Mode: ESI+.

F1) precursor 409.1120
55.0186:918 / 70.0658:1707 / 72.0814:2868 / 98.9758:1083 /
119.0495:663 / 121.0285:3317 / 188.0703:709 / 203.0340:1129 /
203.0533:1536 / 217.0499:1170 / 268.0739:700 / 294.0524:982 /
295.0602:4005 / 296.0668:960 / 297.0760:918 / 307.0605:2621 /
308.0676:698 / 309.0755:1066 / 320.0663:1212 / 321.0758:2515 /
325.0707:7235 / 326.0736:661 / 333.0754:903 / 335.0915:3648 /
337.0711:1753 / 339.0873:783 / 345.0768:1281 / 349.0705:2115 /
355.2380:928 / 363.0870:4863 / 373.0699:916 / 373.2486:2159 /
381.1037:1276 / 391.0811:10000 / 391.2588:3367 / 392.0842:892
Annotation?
Likely metal adduct ion. Estimated probability 0.58. The spectrum may be mixed. tR 319 s. CE 40.

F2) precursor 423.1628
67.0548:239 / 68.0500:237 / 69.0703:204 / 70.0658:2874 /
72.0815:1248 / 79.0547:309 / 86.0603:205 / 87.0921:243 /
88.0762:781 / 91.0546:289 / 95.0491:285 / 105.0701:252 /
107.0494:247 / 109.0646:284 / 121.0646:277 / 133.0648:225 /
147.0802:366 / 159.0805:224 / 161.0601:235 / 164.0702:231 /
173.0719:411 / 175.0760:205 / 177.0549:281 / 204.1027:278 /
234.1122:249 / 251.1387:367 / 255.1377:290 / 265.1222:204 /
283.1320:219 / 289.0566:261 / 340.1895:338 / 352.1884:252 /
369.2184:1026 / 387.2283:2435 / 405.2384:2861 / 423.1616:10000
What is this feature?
Small ions: 107.0494 C7H7O+, 105.0701 C8H9+, 95.0491 C6H7O+, 91.0546 C7H7+, 88.0762 C4H10NO+, 87.0921 C4H11N2+, 86.0603 C4H8NO+, 79.0547 C6H7+, 72.0815 C4H10N+, 70.0658 C4H8N+, 69.0703 C5H9+, 68.0500 C4H6N+, 67.0548 C5H7+. The spectrum may be mixed. tR 319 s. CE 40.

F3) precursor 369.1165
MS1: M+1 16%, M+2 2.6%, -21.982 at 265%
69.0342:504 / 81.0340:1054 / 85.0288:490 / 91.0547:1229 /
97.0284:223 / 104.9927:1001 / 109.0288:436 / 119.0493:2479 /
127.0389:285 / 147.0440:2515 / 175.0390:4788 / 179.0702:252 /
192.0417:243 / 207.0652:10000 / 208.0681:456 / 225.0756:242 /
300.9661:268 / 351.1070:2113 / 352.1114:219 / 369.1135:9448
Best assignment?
Mass differences fit H2O to 351.1070, C6H10O5 to 207.0652. Small ions: 91.0547 C7H7+, 81.0340 C5H5O+, 69.0342 C4H5O+. tR 319 s. CE 40.

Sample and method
Species: Triticum aestivum
MS platform: Thermo Q Exactive HF-X Orbitrap
Method: positive polarity, C18
Material: grain
Strain: Zhoumai 22
Extract: 80% methanol
Sample: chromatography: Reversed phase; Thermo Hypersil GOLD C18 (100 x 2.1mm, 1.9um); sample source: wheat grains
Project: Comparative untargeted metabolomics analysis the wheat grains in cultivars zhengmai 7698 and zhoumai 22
